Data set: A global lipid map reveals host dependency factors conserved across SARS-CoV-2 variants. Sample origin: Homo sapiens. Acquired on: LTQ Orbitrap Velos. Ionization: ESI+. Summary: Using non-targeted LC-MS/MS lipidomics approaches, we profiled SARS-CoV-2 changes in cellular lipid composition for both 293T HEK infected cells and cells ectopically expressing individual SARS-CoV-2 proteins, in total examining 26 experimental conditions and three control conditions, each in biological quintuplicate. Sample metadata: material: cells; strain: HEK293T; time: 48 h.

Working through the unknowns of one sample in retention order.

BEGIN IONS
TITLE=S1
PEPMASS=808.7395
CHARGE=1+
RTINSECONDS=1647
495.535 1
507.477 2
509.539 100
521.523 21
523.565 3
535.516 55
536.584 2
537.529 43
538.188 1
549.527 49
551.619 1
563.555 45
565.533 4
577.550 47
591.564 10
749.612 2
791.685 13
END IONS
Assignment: Composition C50H98NO6+; not identified further. A better scan would help confirm this.

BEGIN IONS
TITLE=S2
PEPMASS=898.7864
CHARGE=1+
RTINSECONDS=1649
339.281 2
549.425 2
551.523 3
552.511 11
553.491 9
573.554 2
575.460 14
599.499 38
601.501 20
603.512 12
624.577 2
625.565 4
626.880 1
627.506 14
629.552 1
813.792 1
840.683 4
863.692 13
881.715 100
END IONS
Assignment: Best ion formula, uncertain: C57H104NO6+. Much of the strong signal is not assigned to this ion.

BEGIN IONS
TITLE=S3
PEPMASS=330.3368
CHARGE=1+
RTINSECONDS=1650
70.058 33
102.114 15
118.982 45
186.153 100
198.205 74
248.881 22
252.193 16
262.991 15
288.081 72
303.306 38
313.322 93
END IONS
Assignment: Ion C20H44NO2+, likely [M+NH4]+ of C20H40O2; structure open. Much of the strong signal is not assigned to this ion.

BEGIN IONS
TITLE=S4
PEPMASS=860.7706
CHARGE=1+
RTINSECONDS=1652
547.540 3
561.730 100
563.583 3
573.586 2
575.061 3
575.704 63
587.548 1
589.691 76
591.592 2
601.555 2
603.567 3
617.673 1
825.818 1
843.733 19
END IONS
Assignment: Best ion formula, uncertain: C54H102NO6+.

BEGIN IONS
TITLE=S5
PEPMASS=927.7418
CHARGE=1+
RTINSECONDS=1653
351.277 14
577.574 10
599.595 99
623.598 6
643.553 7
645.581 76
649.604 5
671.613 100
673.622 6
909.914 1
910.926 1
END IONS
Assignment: Best ion formula, uncertain: C59H100NaO6+.
Fragment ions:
623.598: C40H79O4+

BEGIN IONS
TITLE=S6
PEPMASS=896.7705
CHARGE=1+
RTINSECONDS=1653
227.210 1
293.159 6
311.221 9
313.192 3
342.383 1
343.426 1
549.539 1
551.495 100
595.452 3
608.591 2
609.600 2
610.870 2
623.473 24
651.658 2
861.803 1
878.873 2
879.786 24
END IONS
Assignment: Best ion formula, uncertain: C57H102NO6+.

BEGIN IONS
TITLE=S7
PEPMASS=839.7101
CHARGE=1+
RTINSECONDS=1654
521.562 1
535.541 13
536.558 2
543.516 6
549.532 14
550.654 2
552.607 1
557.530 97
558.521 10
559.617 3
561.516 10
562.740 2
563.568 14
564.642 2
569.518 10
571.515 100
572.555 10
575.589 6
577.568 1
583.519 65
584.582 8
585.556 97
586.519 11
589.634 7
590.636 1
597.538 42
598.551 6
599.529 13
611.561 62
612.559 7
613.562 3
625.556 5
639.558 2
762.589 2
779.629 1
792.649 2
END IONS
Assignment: Best ion formula, uncertain: C52H96NaO6+. This ion alone may not settle the call.

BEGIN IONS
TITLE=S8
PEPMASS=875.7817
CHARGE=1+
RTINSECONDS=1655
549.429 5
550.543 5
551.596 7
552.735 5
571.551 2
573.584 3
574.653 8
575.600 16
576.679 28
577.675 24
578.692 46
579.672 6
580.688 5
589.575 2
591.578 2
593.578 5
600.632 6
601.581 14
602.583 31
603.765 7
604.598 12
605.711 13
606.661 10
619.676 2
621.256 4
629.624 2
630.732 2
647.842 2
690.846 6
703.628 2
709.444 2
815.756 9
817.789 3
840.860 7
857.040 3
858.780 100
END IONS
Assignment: Best ion formula, uncertain: C54H103N2O6+. A better scan would help confirm this.

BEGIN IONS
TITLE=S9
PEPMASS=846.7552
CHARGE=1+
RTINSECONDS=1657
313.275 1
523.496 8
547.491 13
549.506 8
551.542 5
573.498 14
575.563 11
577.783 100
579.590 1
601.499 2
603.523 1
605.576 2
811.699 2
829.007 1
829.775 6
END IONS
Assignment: Composition C53H100NO6+; not identified further. A better scan would help confirm this. Much of the strong signal is not assigned to this ion.

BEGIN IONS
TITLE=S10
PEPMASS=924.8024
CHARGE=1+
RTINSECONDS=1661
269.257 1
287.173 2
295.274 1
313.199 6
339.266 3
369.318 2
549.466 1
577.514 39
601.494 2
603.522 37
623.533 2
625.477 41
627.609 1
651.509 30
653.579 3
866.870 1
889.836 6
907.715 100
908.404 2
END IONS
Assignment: Best ion formula, uncertain: C59H106NO6+. Much of the strong signal is not assigned to this ion.

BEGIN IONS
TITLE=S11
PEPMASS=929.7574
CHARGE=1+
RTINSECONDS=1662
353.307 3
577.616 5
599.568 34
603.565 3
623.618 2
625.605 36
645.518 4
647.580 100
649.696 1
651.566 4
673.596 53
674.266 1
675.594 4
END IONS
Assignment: Composition C59H102NaO6+; not identified further. A better scan would help confirm this.

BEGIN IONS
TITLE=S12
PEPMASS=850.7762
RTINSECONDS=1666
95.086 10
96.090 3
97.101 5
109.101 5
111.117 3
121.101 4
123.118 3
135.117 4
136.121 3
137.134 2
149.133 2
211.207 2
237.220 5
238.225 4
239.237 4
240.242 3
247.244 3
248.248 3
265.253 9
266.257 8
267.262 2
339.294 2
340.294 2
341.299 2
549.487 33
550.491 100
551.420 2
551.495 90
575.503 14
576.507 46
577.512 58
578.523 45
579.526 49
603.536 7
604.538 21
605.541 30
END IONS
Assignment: Best ion formula, uncertain: C53H102NO6+. The selected precursor is its M+2 isotope peak.

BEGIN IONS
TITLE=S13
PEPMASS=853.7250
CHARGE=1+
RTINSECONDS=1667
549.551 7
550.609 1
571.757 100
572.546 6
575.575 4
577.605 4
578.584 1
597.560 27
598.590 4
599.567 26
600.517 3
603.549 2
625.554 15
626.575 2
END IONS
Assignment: Composition C53H98NaO6+; not identified further. A better scan would help confirm this. Much of the strong signal is not assigned to this ion.

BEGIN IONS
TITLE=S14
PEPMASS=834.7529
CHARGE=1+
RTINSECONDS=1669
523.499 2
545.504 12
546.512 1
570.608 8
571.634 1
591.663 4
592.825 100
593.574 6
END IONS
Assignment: Best ion formula, uncertain: C52H100NO6+. A better scan would help confirm this. Much of the strong signal is not assigned to this ion.

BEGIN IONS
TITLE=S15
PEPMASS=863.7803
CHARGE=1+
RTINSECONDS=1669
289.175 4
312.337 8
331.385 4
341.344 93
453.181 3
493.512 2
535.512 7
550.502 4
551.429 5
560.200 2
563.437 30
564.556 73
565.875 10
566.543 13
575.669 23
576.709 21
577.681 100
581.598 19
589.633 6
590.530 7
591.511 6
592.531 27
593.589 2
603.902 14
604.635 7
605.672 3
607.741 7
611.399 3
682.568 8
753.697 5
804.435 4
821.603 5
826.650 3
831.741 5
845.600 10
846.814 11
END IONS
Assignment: Best ion formula, uncertain: C53H103N2O6+. This ion alone may not settle the call.

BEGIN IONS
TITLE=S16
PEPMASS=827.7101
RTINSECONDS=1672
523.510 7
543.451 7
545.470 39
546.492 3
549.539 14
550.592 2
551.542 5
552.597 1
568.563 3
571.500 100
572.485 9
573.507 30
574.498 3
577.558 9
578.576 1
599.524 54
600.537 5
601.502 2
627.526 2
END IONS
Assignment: Best ion formula, uncertain: C51H96NaO6+. A better scan would help confirm this.
